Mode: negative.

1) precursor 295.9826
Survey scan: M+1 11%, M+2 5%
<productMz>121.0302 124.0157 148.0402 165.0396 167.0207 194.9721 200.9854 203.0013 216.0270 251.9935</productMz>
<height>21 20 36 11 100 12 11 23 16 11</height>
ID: Neutral losses: CO2 to 251.9935, SO3 to 216.0270. Eluted at 109 s. CE 15.

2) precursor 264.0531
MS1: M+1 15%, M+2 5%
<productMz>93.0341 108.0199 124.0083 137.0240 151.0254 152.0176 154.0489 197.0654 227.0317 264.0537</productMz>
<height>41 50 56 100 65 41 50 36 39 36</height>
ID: Best ion formula, uncertain: C12H10NO6-. This scan alone may not settle the call. Much of the strong signal is not assigned to this ion. Eluted at 109 s. CE 15.

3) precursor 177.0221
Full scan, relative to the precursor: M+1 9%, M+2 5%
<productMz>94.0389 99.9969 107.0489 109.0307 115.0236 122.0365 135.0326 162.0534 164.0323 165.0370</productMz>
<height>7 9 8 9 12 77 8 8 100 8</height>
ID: Best ion formula, uncertain: C6H7O6-. What was isolated is the M+2 isotope of that ion. Eluted at 113 s. CE 15.

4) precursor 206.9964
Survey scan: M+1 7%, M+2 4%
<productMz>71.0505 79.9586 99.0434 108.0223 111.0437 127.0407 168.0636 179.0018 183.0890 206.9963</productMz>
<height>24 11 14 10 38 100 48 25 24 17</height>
<label>"C4H7O-" "" "" "" "" "C6H7O3- (SO3 lost)" "" "C5H7O5S- (CO lost)" "" "C6H7O6S- precursor"</label>
ID: Ion C6H7O6S-, likely [M-H]- of C6H8O6S; structure open. Estimated probability 0.84. Eluted at 117 s. CE 15.

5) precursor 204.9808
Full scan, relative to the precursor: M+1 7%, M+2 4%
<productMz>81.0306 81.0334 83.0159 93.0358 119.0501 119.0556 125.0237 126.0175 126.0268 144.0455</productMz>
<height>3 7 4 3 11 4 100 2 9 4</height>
<label>"" "C5H5O-" "" "" "" "" "C6H5O3- (SO3 lost)" "" "" ""</label>
ID: Ion C6H5O6S-, likely [M-H]- of C6H6O6S; structure open. This scan alone may not settle the call. Estimated probability 0.93. Eluted at 121 s. CE 15.
Possible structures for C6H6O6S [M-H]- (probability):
Pyrogallol-2-O-sulfate, O=S(=O)(O)Oc1c(O)cccc1O: 0.06
4-hydroxycatechol sulfate, O=S(=O)(O)Oc1cc(O)ccc1O: 0.06
Pyrogallol-1-O-sulphate, O=S(=O)(O)Oc1cccc(O)c1O: 0.04
(3,4-dihydroxyphenyl) hydrogen sulfate, O=S(=O)(O)Oc1ccc(O)c(O)c1 (in silico): 0.03
other: 0.81

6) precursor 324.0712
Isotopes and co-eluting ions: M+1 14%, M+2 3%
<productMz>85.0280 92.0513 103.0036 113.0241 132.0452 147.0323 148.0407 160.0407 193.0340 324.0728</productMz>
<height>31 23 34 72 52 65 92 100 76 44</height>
<label>"" "C6H6N-" "C3H3O4-" "C5H5O3-" "C8H6NO-" "" "C8H6NO2-" "C9H6NO2-" "C6H9O7-" "C14H14NO8- precursor"</label>
ID: Ion C14H14NO8-, likely [M-H]- of C14H15NO8; structure open. This scan alone may not settle the call. Estimated probability 0.92. Eluted at 123 s. CE 15.

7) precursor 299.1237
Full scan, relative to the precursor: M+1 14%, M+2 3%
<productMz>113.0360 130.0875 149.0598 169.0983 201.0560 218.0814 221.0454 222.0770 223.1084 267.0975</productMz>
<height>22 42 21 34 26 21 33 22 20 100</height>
<label>"C4H5N2O2-" "C6H12NO2-" "C9H9O2-" "C8H13N2O2-" "C12H9O3- (CH10N2O3 lost)" "C12H12NO3- (CH7NO3 lost)" "C11H9O5- (C2H10N2O lost)" "C11H12NO4- (C2H7NO2 lost)" "C11H15N2O3- (C2H4O3 lost)" "C12H15N2O5- (CH4O lost)"</label>
ID: Ion C13H19N2O6-, likely [M-H]- of C13H20N2O6; structure open. This scan alone may not settle the call. Estimated probability 0.89. Eluted at 125 s. CE 15.

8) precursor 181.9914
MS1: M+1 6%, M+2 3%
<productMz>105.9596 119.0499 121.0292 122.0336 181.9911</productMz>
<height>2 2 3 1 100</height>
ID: Ion formula C7H4NO3S-; adduct and structure open. Eluted at 129 s. CE 15.

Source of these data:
Acquired on: Waters SYNAPT G2-S
